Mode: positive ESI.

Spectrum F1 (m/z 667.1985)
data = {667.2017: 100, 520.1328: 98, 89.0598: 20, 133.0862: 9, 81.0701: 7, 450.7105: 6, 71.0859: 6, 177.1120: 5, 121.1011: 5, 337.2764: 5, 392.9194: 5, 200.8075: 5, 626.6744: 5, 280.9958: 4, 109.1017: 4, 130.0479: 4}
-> Small ions: 133.0862 C6H13O3+, 121.1011 C9H13+, 89.0598 C4H9O2+, 81.0701 C6H9+, 71.0859 C5H11+. Possible markers: 89.0598 (polyethylene glycol unit). Formula candidates: C29H35N2O16+ 0.30. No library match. Eluted at 15.3 min.

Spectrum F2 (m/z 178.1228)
data = {178.1230: (100, "precursor"), 119.0494: (76, "C8H7O+ loss of C3H9N"), 91.0544: (42, "C7H7+ loss of C4H9NO")}
-> The ion is C11H16NO+. Eluted at 15.3 min.
Structure candidates for C11H16NO [M]+, most likely first: trimethyl(phenacyl)azanium, C[N+](C)(C)CC(=O)c1ccccc1: 28%; (2-formylphenyl)methyl-trimethylazanium, C[N+](C)(C)Cc1ccccc1C=O: 18%; [(E)-2-(4-hydroxyphenyl)ethenyl]-trimethylazanium, C[N+](C)(C)C=Cc1ccc(O)cc1: 13%; trimethyl-(4-methylbenzoyl)azanium, Cc1ccc(C(=O)[N+](C)(C)C)cc1: 5%; none of these: 36%

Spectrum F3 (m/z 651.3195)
data = {651.3181: (100, "precursor"), 559.2733: 74, 619.2932: (64, "C37H39N4O5+ loss of CH4O"), 531.2385: (27, "C33H31N4O3+"), 473.2343: 26, 633.3064: (26, "C38H41N4O5+ loss of H2O"), 545.2570: 23, 573.2906: 23, 503.2447: 21, 485.2373: (18, "C34H31NO2+•"), 605.2769: (13, "C36H37N4O5+ loss of C2H6O"), 587.2657: (12, "C36H35N4O4+ loss of C2H8O2"), 459.2159: 11, 515.2446: 8, 421.2400: (8, "C28H29N4+"), 429.2078: 6, 317.2091: 6, 444.2311: 5}
-> C38H43N4O6+; most likely C38H42N4O6 as [M+H]+. No structure assigned. Class: Tetrapyrroles and derivatives. Eluted at 15.3 min.

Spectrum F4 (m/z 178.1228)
data = {178.1230: (100, "precursor"), 119.0494: (73, "C8H7O+ loss of C3H9N"), 91.0544: (39, "C7H7+ loss of C4H9NO")}
-> The ion is C11H16NO+. Eluted at 15.4 min.
Structure candidates for C11H16NO [M]+, most likely first: trimethyl(phenacyl)azanium, C[N+](C)(C)CC(=O)c1ccccc1: 28%; (2-formylphenyl)methyl-trimethylazanium, C[N+](C)(C)Cc1ccccc1C=O: 18%; [(E)-2-(4-hydroxyphenyl)ethenyl]-trimethylazanium, C[N+](C)(C)C=Cc1ccc(O)cc1: 13%; trimethyl-(4-methylbenzoyl)azanium, Cc1ccc(C(=O)[N+](C)(C)C)cc1: 5%; none of these: 36%

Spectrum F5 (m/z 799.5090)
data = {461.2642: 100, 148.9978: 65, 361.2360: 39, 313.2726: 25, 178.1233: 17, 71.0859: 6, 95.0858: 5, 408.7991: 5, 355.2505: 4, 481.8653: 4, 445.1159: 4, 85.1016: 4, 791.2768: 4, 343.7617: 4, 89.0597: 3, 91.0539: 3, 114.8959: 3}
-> Small ions: 95.0858 C7H11+, 71.0859 C5H11+. Formula: undetermined. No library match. Eluted at 15.4 min.

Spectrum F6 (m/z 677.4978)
data = {677.4977: (100, "precursor"), 365.2302: (20, "C19H34NaO5+"), 421.2563: (11, "C22H38NaO6+"), 597.0624: 2, 95.0854: (2, "C7H11+"), 164.1699: 2, 393.4451: (1, "C28H57+"), 212.9882: 1, 97.1107: 1, 125.1554: 1, 159.1279: 1}
-> Best ion formula, uncertain: C38H70NaO8+. Eluted at 15.5 min.

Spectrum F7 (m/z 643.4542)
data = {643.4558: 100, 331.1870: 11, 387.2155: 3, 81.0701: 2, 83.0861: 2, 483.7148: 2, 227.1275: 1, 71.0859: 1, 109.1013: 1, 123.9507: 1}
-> Best ion formula, uncertain: C37H64NaO7+. Eluted at 15.5 min.

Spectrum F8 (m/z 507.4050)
data = {507.4051: (100, "precursor"), 81.0702: (79, "C6H9+"), 95.0858: (47, "C7H11+"), 71.0859: (40, "C5H11+"), 93.0700: (37, "C7H9+"), 149.1327: (31, "C11H17+"), 85.1014: (27, "C6H13+"), 107.0858: (25, "C8H11+"), 79.0546: (22, "C6H7+"), 109.1014: (14, "C8H13+"), 83.0856: (13, "C6H11+"), 91.0543: (13, "C7H7+"), 121.1011: (12, "C9H13+"), 447.3476: (10, "C28H47O4+ loss of C3H8O"), 195.1386: (10, "C12H19O2+"), 159.1174: (8, "C12H15+"), 135.1173: (8, "C10H15+"), 375.2546: 7}
-> Best ion formula, uncertain: C31H55O5+. Eluted at 15.5 min.

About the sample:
Source given for the study: Solanum lycopersicum
MS platform: Q Exactive
Study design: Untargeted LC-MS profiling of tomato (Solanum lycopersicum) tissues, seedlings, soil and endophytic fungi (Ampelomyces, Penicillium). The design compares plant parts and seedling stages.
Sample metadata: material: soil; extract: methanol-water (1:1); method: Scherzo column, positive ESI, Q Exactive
Data set: Tomato Endophyte Positive Mode
